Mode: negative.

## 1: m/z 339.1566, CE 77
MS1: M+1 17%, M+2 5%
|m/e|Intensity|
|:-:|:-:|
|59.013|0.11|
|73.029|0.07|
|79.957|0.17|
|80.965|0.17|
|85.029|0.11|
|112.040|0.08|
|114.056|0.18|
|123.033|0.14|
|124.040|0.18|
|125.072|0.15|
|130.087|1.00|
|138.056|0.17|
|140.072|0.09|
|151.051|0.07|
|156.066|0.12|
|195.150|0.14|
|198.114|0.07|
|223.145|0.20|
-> Small ions: 156.066 C7H10NO3-, 140.072 C7H10NO2-, 138.056 C7H8NO2-, 130.087 C6H12NO2-, 125.072 C6H9N2O-, 124.040 C6H6NO2-, 114.056 C5H8NO2-, 112.040 C5H6NO2-, 85.029 C4H5O2-, 73.029 C3H5O2-, 59.013 C2H3O2-. Tentative formulas, best first: C16H23N2O6- (score 0.21, explains 86%). tR 4.8 min.

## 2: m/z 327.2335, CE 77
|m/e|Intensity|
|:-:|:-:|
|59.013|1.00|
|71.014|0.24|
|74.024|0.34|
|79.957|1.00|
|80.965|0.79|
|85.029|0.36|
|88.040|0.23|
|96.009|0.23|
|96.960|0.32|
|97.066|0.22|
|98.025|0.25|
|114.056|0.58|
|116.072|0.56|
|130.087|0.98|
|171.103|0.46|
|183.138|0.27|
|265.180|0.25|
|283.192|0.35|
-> Small ions: 116.072 C5H10NO2-, 114.056 C5H8NO2-, 98.025 C4H4NO2-, 97.066 C6H9O-, 96.009 C4H2NO2-, 88.040 C3H6NO2-, 85.029 C4H5O2-, 74.024 C2H4NO2-, 71.014 C3H3O2-, 59.013 C2H3O2-. Possible markers: 74.024 (glycinate). The spectrum may be mixed. tR 4.8 min.

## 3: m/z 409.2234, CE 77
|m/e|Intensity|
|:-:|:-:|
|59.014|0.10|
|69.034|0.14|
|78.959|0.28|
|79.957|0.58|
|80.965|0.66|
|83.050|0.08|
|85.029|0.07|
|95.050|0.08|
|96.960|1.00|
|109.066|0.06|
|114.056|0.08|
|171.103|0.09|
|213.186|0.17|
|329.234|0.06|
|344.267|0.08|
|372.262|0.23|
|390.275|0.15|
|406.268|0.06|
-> Small ions: 171.103 C9H15O3-, 114.056 C5H8NO2-, 109.066 C7H9O-, 95.050 C6H7O-, 85.029 C4H5O2-, 83.050 C5H7O-, 69.034 C4H5O-, 59.014 C2H3O2-. The spectrum may be mixed. tR 4.8 min.

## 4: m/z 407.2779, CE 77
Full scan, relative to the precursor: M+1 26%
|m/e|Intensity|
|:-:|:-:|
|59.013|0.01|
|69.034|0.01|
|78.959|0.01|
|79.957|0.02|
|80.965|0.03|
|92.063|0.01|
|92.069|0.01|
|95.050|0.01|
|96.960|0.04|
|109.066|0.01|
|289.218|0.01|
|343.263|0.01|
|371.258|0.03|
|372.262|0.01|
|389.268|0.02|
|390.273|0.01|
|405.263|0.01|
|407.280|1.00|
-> Composition C24H39O5-; not identified further. tR 4.8 min.

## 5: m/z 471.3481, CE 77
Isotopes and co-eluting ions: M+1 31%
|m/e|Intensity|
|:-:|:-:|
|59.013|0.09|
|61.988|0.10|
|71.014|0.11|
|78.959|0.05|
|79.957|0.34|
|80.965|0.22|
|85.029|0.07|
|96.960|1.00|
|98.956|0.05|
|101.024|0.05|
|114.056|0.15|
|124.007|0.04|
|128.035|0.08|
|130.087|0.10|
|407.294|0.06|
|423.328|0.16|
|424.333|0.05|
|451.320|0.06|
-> Likely formula C30H48O4 ([M-H]-, ion C30H47O4-). Some main peaks are unassigned, so the spectrum may be mixed. tR 4.8 min.

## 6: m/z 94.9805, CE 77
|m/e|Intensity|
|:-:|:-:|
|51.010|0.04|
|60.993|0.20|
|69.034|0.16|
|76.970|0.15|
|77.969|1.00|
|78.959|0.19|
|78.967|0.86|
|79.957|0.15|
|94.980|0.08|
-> Reads as inorganic or metal-containing ion. Estimated probability 0.80. tR 4.9 min.

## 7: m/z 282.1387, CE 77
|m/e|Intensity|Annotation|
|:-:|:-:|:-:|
|79.957|1.00||
|80.965|0.05|HO3S-|
|92.066|0.03||
|95.952|0.81||
|96.960|0.68|HO4S-|
|235.064|0.03||
|268.124|0.03||
|282.138|0.69|C11H24NO5S- (precursor)|
-> Tentative composition C11H24NO5S-. Estimated probability 0.61. The spectrum may be mixed. tR 4.8 min.

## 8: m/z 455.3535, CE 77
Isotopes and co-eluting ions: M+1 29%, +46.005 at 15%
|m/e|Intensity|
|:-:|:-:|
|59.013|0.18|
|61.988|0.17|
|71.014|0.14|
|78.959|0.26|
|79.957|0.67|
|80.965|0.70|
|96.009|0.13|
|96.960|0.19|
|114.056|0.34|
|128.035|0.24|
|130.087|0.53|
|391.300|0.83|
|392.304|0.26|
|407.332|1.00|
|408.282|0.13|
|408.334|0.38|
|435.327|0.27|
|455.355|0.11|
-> Composition C30H47O3-; not identified further. Some main peaks are unassigned, so the spectrum may be mixed. tR 4.8 min.

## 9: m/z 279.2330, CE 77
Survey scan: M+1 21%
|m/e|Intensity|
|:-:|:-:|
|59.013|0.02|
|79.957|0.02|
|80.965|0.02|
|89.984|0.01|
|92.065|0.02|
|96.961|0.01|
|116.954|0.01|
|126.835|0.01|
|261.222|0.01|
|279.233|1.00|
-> Tentative composition C18H31O2-. Possibly formed in the source. tR 4.8 min.

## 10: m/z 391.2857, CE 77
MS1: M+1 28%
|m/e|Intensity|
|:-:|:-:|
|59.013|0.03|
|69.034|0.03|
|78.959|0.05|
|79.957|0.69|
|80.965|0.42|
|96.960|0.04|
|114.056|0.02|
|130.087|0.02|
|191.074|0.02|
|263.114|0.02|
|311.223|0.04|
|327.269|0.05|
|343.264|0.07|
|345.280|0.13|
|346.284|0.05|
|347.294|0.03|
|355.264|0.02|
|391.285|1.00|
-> Composition C24H39O4-; not identified further. tR 4.8 min.

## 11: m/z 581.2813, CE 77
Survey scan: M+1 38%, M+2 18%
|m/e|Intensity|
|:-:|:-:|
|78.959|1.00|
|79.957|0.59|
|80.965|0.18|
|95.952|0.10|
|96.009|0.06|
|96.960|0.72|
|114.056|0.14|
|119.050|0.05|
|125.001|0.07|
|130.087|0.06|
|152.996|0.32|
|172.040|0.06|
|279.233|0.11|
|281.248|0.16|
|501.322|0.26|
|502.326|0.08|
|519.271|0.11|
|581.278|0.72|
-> Small ions: 130.087 C6H12NO2-, 114.056 C5H8NO2-, 96.009 C4H2NO2-. tR 4.8 min.

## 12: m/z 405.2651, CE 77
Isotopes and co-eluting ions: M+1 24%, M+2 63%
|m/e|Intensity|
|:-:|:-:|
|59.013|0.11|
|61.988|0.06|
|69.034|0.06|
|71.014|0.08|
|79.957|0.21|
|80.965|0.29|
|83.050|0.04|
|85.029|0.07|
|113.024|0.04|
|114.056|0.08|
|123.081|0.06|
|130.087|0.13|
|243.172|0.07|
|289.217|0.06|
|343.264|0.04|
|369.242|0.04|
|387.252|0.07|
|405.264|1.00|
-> Composition C24H37O5-; not identified further. tR 4.9 min.

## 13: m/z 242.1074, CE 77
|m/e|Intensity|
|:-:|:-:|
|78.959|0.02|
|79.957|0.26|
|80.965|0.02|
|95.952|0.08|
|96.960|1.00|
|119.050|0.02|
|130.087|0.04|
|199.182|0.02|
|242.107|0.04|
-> Tentative formulas, best first: C8H20NO5S- (score 0.18, explains 81%). tR 4.9 min.

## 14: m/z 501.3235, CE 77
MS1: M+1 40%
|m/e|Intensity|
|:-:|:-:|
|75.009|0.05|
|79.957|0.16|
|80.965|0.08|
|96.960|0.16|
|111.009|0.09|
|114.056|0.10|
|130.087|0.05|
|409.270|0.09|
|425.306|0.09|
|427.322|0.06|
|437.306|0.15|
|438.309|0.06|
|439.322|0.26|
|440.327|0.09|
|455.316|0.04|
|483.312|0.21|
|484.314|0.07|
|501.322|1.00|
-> Composition C30H45O6-; not identified further. tR 4.9 min.

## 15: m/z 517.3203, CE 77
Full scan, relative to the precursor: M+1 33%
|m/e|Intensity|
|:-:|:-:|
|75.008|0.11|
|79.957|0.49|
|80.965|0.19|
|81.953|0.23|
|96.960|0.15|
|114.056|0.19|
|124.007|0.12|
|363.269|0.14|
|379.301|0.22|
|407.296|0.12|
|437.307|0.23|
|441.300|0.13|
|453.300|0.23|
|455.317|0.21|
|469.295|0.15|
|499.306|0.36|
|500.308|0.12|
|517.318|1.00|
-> Small ions: 114.056 C5H8NO2-, 75.008 C2H3O3-. tR 4.9 min.

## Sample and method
Source given for the study: Mus musculus
Mass spectrometer: Thermo Q Exactive Orbitrap
Preparation in this study: Stool homogenized in 50% acetonitrile, extracted with cold methanol containing labelled internal standards; 10 uL injected on HILIC (ZIC-pHILIC) LC-MS, Q Exactive Orbitrap, full scan with polarity switching, 85-1275 m/z; IDEOM processing.
Sample: material: Feces; chromatography: HILIC; Merck SeQuant ZIC-pHILIC (150 x 2.1mm,5um)
Project: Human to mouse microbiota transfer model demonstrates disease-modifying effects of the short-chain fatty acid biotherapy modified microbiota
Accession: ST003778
